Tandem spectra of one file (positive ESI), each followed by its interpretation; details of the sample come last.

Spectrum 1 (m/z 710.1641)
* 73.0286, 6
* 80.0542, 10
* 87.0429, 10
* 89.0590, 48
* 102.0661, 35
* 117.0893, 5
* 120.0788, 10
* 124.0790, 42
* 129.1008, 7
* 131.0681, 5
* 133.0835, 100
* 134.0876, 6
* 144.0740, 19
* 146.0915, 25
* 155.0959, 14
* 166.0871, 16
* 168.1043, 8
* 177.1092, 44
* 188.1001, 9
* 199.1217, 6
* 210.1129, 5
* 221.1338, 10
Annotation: Low-mass fragments fit 89.0590 C4H9O2+, 87.0429 C4H7O2+, 73.0286 C3H5O2+. Retention time: 4.7 min.

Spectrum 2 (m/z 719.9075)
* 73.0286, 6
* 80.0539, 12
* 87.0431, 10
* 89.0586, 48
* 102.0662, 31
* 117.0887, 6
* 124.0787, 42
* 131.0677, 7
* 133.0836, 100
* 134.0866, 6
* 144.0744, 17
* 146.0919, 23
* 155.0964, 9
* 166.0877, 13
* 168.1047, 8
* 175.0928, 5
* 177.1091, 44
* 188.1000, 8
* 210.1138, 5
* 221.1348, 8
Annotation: Low-mass fragments fit 89.0586 C4H9O2+, 87.0431 C4H7O2+, 73.0286 C3H5O2+. Retention time: 4.7 min.

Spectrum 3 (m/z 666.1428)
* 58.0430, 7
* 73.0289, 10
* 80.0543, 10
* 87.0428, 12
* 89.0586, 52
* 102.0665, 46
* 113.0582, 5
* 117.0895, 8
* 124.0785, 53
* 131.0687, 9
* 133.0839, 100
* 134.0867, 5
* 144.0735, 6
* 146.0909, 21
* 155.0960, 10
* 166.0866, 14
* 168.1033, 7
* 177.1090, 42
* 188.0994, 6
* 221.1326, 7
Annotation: Low-mass fragments fit 89.0586 C4H9O2+, 87.0428 C4H7O2+, 73.0289 C3H5O2+. Retention time: 4.7 min.

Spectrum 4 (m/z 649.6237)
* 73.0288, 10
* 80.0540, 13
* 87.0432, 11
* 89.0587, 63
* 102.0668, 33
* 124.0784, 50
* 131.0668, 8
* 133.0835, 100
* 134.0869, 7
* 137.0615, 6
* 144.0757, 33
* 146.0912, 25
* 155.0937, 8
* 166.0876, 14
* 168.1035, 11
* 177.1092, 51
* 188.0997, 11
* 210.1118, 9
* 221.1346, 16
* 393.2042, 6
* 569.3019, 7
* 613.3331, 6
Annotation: Low-mass fragments fit 89.0587 C4H9O2+, 87.0432 C4H7O2+, 73.0288 C3H5O2+. Retention time: 4.6 min.

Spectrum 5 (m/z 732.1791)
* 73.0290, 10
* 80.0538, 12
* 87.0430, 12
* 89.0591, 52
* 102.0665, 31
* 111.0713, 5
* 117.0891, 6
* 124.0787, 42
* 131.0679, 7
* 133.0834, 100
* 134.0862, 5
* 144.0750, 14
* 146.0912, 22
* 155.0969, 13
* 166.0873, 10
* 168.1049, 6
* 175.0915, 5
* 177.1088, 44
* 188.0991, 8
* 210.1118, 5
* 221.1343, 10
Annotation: Low-mass fragments fit 89.0591 C4H9O2+, 87.0430 C4H7O2+, 73.0290 C3H5O2+. Retention time: 4.7 min.

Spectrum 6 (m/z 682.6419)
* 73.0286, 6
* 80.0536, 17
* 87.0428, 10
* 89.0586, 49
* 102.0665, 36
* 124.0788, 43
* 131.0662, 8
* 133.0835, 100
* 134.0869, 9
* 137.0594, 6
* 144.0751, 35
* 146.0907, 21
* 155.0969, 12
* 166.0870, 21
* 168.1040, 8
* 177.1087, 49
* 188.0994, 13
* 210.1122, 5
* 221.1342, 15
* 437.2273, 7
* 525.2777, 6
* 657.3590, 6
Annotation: Low-mass fragments fit 89.0586 C4H9O2+, 87.0428 C4H7O2+, 73.0286 C3H5O2+. Retention time: 4.7 min.

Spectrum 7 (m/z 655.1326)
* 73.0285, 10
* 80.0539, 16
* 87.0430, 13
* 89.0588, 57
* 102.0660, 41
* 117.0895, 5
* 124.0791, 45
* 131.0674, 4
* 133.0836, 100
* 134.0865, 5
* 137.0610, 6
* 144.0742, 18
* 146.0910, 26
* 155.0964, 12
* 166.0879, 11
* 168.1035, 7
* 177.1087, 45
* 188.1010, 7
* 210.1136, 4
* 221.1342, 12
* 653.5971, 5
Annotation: Low-mass fragments fit 89.0588 C4H9O2+, 87.0430 C4H7O2+, 73.0285 C3H5O2+. Retention time: 4.6 min.

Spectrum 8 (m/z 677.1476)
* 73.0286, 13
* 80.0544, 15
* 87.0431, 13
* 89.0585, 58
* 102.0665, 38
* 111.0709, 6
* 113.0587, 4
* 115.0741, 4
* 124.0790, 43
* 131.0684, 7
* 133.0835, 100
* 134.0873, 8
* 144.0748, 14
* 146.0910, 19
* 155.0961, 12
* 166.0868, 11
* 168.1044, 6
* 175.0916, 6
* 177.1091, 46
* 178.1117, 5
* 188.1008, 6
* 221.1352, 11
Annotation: Low-mass fragments fit 89.0585 C4H9O2+, 87.0431 C4H7O2+, 73.0286 C3H5O2+. Retention time: 4.7 min.

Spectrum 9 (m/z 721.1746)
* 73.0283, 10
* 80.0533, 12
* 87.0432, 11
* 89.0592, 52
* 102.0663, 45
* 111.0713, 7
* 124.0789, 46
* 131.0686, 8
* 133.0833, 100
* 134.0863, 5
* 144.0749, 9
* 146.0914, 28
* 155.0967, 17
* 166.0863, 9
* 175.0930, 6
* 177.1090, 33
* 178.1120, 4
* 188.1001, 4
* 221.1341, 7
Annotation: Low-mass fragments fit 89.0592 C4H9O2+, 87.0432 C4H7O2+, 73.0283 C3H5O2+. Retention time: 4.7 min.

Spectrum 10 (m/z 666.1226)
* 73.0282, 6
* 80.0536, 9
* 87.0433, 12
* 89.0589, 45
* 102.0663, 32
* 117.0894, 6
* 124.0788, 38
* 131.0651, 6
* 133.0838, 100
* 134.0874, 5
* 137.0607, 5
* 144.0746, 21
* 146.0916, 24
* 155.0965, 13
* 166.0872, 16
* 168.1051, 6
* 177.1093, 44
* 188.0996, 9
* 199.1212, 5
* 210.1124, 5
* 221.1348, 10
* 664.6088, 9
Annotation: Low-mass fragments fit 89.0589 C4H9O2+, 87.0433 C4H7O2+, 73.0282 C3H5O2+. Retention time: 4.6 min.

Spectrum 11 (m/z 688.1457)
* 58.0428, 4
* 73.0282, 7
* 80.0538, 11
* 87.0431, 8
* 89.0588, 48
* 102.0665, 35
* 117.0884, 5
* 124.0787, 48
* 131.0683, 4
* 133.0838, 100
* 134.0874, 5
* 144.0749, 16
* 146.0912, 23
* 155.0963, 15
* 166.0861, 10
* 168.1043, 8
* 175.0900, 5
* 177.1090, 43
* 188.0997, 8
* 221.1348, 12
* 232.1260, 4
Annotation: Low-mass fragments fit 89.0588 C4H9O2+, 87.0431 C4H7O2+, 73.0282 C3H5O2+. Retention time: 4.7 min.

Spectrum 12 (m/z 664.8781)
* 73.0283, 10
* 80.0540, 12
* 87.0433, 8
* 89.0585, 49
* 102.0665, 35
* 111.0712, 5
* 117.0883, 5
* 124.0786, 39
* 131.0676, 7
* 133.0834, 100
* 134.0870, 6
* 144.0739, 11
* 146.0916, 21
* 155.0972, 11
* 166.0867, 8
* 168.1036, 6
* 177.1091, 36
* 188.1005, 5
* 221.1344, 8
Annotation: Low-mass fragments fit 89.0585 C4H9O2+, 87.0433 C4H7O2+, 73.0283 C3H5O2+. Retention time: 4.6 min.

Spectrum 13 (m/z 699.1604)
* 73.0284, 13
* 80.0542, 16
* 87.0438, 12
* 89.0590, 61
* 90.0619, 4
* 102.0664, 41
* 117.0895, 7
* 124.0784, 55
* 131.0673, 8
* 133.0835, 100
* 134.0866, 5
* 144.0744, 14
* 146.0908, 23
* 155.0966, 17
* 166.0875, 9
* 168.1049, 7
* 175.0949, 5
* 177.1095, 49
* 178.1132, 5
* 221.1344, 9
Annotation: Low-mass fragments fit 89.0590 C4H9O2+, 87.0438 C4H7O2+, 73.0284 C3H5O2+. Retention time: 4.7 min.

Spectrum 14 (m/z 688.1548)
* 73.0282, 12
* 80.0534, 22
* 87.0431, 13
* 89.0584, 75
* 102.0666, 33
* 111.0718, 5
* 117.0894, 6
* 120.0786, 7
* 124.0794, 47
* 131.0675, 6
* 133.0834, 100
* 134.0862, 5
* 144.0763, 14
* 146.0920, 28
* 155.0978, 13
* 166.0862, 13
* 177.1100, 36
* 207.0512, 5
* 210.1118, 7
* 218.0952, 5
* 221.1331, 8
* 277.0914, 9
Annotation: Low-mass fragments fit 89.0584 C4H9O2+, 87.0431 C4H7O2+, 73.0282 C3H5O2+. Retention time: 4.7 min.

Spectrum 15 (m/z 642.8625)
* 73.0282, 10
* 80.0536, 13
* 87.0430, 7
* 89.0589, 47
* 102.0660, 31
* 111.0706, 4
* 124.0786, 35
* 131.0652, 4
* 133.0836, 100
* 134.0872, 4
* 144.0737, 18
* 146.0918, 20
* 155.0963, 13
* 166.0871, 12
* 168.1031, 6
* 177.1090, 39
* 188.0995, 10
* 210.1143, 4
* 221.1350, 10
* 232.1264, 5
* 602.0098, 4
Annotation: Low-mass fragments fit 89.0589 C4H9O2+, 87.0430 C4H7O2+, 73.0282 C3H5O2+. Retention time: 4.6 min.

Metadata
Source: Homo sapiens
MS platform: impact
Sample: clinical group: inflammatory bowel disease; material: intestinal biopsy
Accession: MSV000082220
